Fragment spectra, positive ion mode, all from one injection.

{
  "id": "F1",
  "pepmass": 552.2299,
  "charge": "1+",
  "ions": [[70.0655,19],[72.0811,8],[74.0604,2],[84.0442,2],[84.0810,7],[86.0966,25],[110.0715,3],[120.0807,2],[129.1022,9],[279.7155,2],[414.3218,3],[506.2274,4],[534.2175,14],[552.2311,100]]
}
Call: Fragments with one fitting formula: 129.1022 C6H13N2O+, 120.0807 C8H10N+, 110.0715 C5H8N3+, 86.0966 C5H12N+, 84.0810 C5H10N+, 84.0442 C4H6NO+, 74.0604 C3H8NO+, 72.0811 C4H10N+, 70.0655 C4H8N+. No formula scored well. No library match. tR 3.9 min.

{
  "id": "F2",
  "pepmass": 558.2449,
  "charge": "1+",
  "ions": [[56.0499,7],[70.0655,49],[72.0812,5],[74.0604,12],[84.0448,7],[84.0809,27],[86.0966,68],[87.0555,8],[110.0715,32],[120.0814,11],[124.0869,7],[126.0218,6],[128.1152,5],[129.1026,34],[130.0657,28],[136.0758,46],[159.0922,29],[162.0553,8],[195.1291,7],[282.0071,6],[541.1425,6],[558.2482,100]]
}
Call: Fragments with one fitting formula: 159.0922 C10H11N2+, 136.0758 C8H10NO+, 130.0657 C9H8N+, 129.1026 C6H13N2O+, 124.0869 C6H10N3+, 120.0814 C8H10N+, 110.0715 C5H8N3+, 87.0555 C3H7N2O+, 86.0966 C5H12N+, 84.0809 C5H10N+, 84.0448 C4H6NO+, 74.0604 C3H8NO+, 72.0812 C4H10N+, 70.0655 C4H8N+, 56.0499 C3H6N+. Formula candidates: C28H36N3O9+ (score 0.22, explains 91%). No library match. tR 3.9 min.

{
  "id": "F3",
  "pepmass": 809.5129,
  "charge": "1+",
  "ions": [[70.0655,100,"C4H8N+"],[72.0810,13,"C4H10N+"],[84.0446,4,"C4H6NO+"],[84.0810,15,"C5H10N+"],[86.0966,84,"C5H12N+"],[110.0714,9,"C5H8N3+"],[120.0809,9,"C8H10N+"],[129.1024,13,"C6H13N2O+"],[143.1182,14,"C7H15N2O+"],[157.0981,13,"C7H13N2O2+"],[171.1129,13,"C8H15N2O2+"],[177.0547,13,"C10H9O3+"],[183.1494,49,"C10H19N2O+"],[185.0923,10,"C8H13N2O3+"],[201.1235,5,"C9H17N2O3+"],[211.1443,33,"C11H19N2O2+"],[229.1552,53,"C11H21N2O3+"],[280.1656,11,"C14H22N3O3+"],[284.1978,5,"C14H26N3O3+"],[298.1760,38,"C14H24N3O4+"],[316.1874,17],[468.2840,4],[526.3261,13]]
}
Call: Tentatively CCC(C)C(NC(=O)C(N)CO)C(=O)NC(C(=O)N1CCCC1C(=O)NCC(=O)NC(CC(C)C)C(=O)N1CCCC1C(=O)NC(CC(C)C)C(=O)O)C(C)CC or a related isomer (C39H68N8O10, [M+H]+). tR 3.9 min.

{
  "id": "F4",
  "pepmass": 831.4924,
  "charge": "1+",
  "ions": [[56.0500,7,"C3H6N+"],[70.0655,100,"C4H8N+"],[72.0811,48,"C4H10N+"],[84.0446,29,"C4H6NO+"],[84.0808,42,"C5H10N+"],[86.0966,67,"C5H12N+"],[87.0556,6,"C3H7N2O+"],[104.0531,10],[110.0715,23,"C5H8N3+"],[120.0807,13,"C8H10N+"],[129.1027,44,"C6H13N2O+"],[136.0774,6],[145.8672,5],[147.1134,5,"C6H15N2O2+"],[306.2444,7],[326.3158,6]]
}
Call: C39H68N8NaO10+; most likely C39H68N8O10 as [M+Na]+. No structure assigned. Another ion of the same compound would help confirm this. tR 4.0 min.

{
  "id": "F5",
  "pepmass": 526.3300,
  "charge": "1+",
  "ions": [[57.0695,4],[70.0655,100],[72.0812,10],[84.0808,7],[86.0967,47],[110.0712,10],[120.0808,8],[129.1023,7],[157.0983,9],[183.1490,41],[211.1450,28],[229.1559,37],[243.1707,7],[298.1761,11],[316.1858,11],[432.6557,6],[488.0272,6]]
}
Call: Fragments with one fitting formula: 129.1023 C6H13N2O+, 120.0808 C8H10N+, 110.0712 C5H8N3+, 86.0967 C5H12N+, 84.0808 C5H10N+, 72.0812 C4H10N+, 70.0655 C4H8N+. No formula scored well. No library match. tR 4.0 min.

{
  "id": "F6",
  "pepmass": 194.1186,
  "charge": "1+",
  "ions": [[58.0656,19,"C3H8N+ loss of C8H8O2"],[107.0492,6,"C7H7O+ loss of C4H9NO"],[135.0442,69,"C8H7O2+ loss of C3H9N"],[188.9242,4],[194.1177,100,"C11H16NO2+ precursor"]]
}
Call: [M]+ of C11H16NO2; best candidate, uncertain: (4-carboxyphenyl)methyl-trimethylazanium, C[N+](C)(C)Cc1ccc(C(=O)O)cc1. tR 4.0 min.
Possible structures for C11H16NO2 [M]+ (probability): (4-carboxyphenyl)methyl-trimethylazanium, C[N+](C)(C)Cc1ccc(C(=O)O)cc1, p=58%; (3-carboxyphenyl)methyl-trimethylazanium, C[N+](C)(C)Cc1cccc(C(=O)O)c1, p=6%; not listed, p=36%

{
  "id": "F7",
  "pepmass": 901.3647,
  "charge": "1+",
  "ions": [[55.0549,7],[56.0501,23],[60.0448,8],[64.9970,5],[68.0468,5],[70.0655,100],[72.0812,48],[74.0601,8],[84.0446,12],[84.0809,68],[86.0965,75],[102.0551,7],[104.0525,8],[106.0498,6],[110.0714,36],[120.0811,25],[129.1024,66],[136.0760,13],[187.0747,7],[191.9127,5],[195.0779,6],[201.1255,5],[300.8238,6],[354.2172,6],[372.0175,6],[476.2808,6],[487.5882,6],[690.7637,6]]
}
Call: Fragments with one fitting formula: 136.0760 C8H10NO+, 129.1024 C6H13N2O+, 120.0811 C8H10N+, 110.0714 C5H8N3+, 106.0498 C3H8NO3+, 102.0551 C4H8NO2+, 86.0965 C5H12N+, 84.0809 C5H10N+, 84.0446 C4H6NO+, 74.0601 C3H8NO+, 72.0812 C4H10N+, 70.0655 C4H8N+, 60.0448 C2H6NO+, 56.0501 C3H6N+, 55.0549 C4H7+. No formula scored well. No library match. tR 4.1 min.

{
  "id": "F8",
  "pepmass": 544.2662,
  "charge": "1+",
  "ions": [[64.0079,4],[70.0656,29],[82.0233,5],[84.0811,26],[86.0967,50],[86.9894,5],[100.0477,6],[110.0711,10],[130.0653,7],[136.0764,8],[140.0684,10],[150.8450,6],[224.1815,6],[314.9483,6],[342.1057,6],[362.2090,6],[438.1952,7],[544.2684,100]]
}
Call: Fragments with one fitting formula: 136.0764 C8H10NO+, 130.0653 C9H8N+, 110.0711 C5H8N3+, 86.0967 C5H12N+, 84.0811 C5H10N+, 70.0656 C4H8N+. No formula scored well. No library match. tR 4.1 min.

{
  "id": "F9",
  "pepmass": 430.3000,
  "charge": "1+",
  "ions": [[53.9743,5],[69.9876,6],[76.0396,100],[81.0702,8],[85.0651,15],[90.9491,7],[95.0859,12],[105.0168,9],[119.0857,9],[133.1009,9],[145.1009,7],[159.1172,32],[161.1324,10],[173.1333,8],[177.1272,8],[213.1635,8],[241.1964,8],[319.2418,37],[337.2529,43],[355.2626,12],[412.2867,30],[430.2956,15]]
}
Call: Fragments with one fitting formula: 173.1333 C13H17+, 161.1324 C12H17+, 159.1172 C12H15+, 145.1009 C11H13+, 133.1009 C10H13+, 119.0857 C9H11+, 95.0859 C7H11+, 85.0651 C5H9O+, 81.0702 C6H9+, 76.0396 C2H6NO2+. No formula scored well. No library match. tR 4.1 min.

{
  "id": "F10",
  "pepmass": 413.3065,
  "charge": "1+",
  "ions": [[62.0936,52],[72.0811,61],[81.0701,68,"C6H9+"],[145.1004,71,"C11H13+"],[157.1014,67,"C12H13+"],[159.1170,84,"C12H15+"],[163.1069,61],[173.1331,69,"C13H17+"],[179.7894,85],[253.1962,78,"C19H25+ loss of C8H16O3"],[258.8057,66],[271.2081,100],[348.1028,80],[395.2946,97,"C27H39O2+ loss of H2O"]]
}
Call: Composition C27H41O3+; not identified further. This scan alone may not settle the call. tR 4.1 min.
Possible structures for C27H40O3 [M+H]+ (probability): Calcipotriol, C=C1C(=CC=C2CCCC3(C)C2CCC3C(C)C=CC(O)C2CC2)CC(O)CC1O, p=38%; not listed, p=62%

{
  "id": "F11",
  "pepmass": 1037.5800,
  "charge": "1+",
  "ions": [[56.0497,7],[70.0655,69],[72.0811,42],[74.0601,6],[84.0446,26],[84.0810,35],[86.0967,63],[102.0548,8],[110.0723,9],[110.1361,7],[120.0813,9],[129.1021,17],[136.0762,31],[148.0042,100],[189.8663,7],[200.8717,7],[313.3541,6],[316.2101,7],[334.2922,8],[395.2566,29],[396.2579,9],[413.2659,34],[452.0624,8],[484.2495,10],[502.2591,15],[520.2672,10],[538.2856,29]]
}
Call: Fragments with one fitting formula: 136.0762 C8H10NO+, 129.1021 C6H13N2O+, 120.0813 C8H10N+, 102.0548 C4H8NO2+, 86.0967 C5H12N+, 84.0810 C5H10N+, 84.0446 C4H6NO+, 74.0601 C3H8NO+, 72.0811 C4H10N+, 70.0655 C4H8N+, 56.0497 C3H6N+. No formula scored well. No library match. tR 4.1 min.

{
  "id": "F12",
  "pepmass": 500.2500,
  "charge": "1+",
  "ions": [[65.0331,5],[70.0652,6],[78.1013,4],[84.0817,5],[86.0966,7],[126.0221,24],[128.0182,7],[141.0180,23,"C6H5O4+"],[151.0757,100,"C9H11O2+"],[163.0748,7,"C10H11O2+"],[175.0754,9,"C11H11O2+"],[191.1064,32,"C12H15O2+"],[232.2922,5],[271.1696,10,"C18H23O2+"],[279.2766,5],[289.1800,49,"C18H25O3+"],[320.2487,6],[358.7437,5],[463.2730,10],[464.2747,6]]
}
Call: C24H38NO10+; most likely C24H34O10 as [M+NH4]+. No structure assigned. tR 4.3 min.

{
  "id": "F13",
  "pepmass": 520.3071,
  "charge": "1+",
  "ions": [[72.0808,4,"C4H10N+"],[84.0813,4,"C5H10N+"],[86.0967,7,"C5H12N+"],[89.0506,4],[146.1559,4],[148.0039,81],[298.0139,4],[363.1458,6],[395.2588,7,"C21H40NaO3S+ loss of C6H7NO2"],[456.3090,25,"C26H43NNaO4+ loss of CH4OS"],[484.2471,6],[520.3080,100,"C27H47NNaO5S+ precursor"]]
}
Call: C27H47NNaO5S+; most likely C27H47NO5S as [M+Na]+. No structure assigned. tR 4.3 min.
Possible structures for C27H47NO5S [M+Na]+ (probability): CC1CCC2(C)C(C1)CC(O)C1C2CCC2(C)C(C(C)CCC(=O)NCCS(=O)(=O)O)CCC12, p=8%; CC(CCC(=O)NCCS(=O)(=O)O)C1CCC2C1(C)CCC1C3(C)CCCCC3CC(O)C12C, p=7%; COC1CCC2(C)C(CCC3C2CCC2(C)C(C(C)CCC(=O)NCCS(=O)(=O)O)CCC32)C1 (in silico), p=7%; CC(CCCC(=O)NCCS(=O)(=O)O)C1CCC2C3CCC4CC(O)CCC4(C)C3CCC12C (in silico), p=4%; CC(CC(C)C1CCC2C3CCC4CC(O)CCC4(C)C3CCC12C)C(=O)NCCS(=O)(=O)O, p=4%; not listed, p=70%

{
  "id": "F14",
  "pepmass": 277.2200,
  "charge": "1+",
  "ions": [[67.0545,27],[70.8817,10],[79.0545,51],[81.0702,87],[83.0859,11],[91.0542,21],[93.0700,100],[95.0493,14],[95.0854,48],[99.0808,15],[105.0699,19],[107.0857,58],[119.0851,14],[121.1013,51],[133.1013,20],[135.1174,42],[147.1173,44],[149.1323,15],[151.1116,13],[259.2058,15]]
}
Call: Fragments with one fitting formula: 67.0545 C5H7+. Formula candidates: C15H33O2S+ (score 0.23, explains 94%). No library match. tR 4.4 min.

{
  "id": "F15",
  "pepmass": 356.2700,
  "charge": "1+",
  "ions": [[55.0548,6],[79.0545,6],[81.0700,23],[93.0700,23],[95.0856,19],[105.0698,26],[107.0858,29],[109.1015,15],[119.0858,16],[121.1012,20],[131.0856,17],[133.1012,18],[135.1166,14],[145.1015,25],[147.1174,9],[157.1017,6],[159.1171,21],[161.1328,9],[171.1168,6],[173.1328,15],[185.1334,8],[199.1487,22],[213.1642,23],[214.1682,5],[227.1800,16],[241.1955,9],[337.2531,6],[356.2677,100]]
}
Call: Formula candidates: C22H34N3O+ (score 0.63, explains 100%). The first would be C22H33N3O as [M+H]+. If C22H34N3O+: main product ions: 241.1955 C18H25+, 227.1800 C17H23+, 213.1642 C16H21+, 199.1487 C15H19+, 185.1334 C14H17+, 173.1328 C13H17+, 171.1168 C13H15+, 161.1328 C12H17+, 159.1171 C12H15+, 157.1017 C12H13+, 147.1174 C11H15+, 145.1015 C11H13+, 135.1166 C10H15+, 133.1012 C10H13+, 131.0856 C10H11+, 121.1012 C9H13+, 119.0858 C9H11+, 109.1015 C8H13+, 107.0858 C8H11+, 105.0698 C8H9+, 95.0856 C7H11+, 93.0700 C7H9+, 81.0700 C6H9+, 79.0545 C6H7+, 55.0548 C4H7+. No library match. tR 4.4 min.

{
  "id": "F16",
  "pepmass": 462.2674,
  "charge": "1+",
  "ions": [[81.0702,10,"C6H9+"],[105.0699,11,"C8H9+"],[107.0857,6,"C8H11+"],[126.0221,100,"C2H8NO3S+"],[133.1013,12,"C10H13+"],[145.1009,11,"C11H13+"],[147.1173,4,"C11H15+"],[157.1016,13,"C12H13+"],[159.1172,25,"C12H15+"],[161.1328,4,"C12H17+"],[171.1170,11,"C13H15+"],[173.1330,5,"C13H17+"],[185.1323,11,"C14H17+"],[199.1482,20,"C15H19+"],[208.0643,21,"C7H14NO4S+"],[209.1325,40,"C16H17+"],[211.1481,15,"C16H19+"],[213.1643,18,"C16H21+"],[223.1492,5,"C17H19+"],[225.1642,7,"C17H21+"],[227.1441,29,"C16H19O+"],[227.1802,16,"C17H23+"],[241.1973,9],[295.2419,5,"C22H31+ loss of C4H9NO4S"],[319.2414,43,"C24H31+ loss of C2H9NO4S"],[337.2530,70,"C24H33O+ loss of C2H7NO3S"],[338.2565,4],[462.2675,46,"C26H40NO4S+ precursor"]]
}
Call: Ion formula probably C26H40NO4S+. tR 4.4 min.

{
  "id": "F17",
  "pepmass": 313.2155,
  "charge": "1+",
  "ions": [[55.0544,6,"C4H7+"],[81.0702,10,"C6H9+"],[85.0650,12,"C5H9O+"],[95.0855,24,"C7H11+"],[107.0856,7,"C8H11+"],[119.0857,100,"C9H11+ loss of C12H18O2"],[121.1011,10,"C9H13+ loss of C12H16O2"],[123.0804,6,"C8H11O+ loss of C13H18O"],[131.0857,6,"C10H11+ loss of C11H18O2"],[133.1012,60,"C10H13+ loss of C11H16O2"],[145.1012,30,"C11H13+ loss of C10H16O2"],[147.1167,9,"C11H15+ loss of C10H14O2"],[151.8793,7],[157.1016,73,"C12H13+ loss of C9H16O2"],[159.1171,45,"C12H15+ loss of C9H14O2"],[171.1170,89,"C13H15+ loss of C8H14O2"],[173.1326,15,"C13H17+ loss of C8H12O2"],[185.1330,37,"C14H17+ loss of C7H12O2"],[187.1485,10,"C14H19+ loss of C7H10O2"],[197.1328,7,"C15H17+ loss of C6H12O2"],[199.1489,28,"C15H19+ loss of C6H10O2"],[213.1634,8,"C16H21+ loss of C5H8O2"],[221.1342,7],[277.1954,12,"C21H25+ loss of 2 H2O"],[313.2167,90,"C21H29O2+ precursor"]]
}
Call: Ion formula probably C21H29O2+. tR 4.4 min.

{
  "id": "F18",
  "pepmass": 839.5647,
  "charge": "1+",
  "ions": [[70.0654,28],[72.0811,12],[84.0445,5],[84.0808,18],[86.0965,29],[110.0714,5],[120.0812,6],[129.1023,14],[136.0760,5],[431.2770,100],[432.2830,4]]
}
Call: Fragments with one fitting formula: 129.1023 C6H13N2O+, 120.0812 C8H10N+, 86.0965 C5H12N+, 84.0808 C5H10N+, 84.0445 C4H6NO+, 72.0811 C4H10N+, 70.0654 C4H8N+. No formula scored well. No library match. tR 4.5 min.

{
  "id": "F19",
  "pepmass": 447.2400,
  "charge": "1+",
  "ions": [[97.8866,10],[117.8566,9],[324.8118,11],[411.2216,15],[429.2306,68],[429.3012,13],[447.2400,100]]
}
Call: Mass differences fit H2O to 429.2306. Formula candidates: C25H36ClN2O3+ (score 0.14, explains 48%). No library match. tR 4.6 min.

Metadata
Source: Mus musculus
Instrument: Q Exactive
Sample: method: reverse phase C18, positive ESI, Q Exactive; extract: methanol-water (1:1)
Dataset: ABX 3D Mouse Plates 1-16
Repository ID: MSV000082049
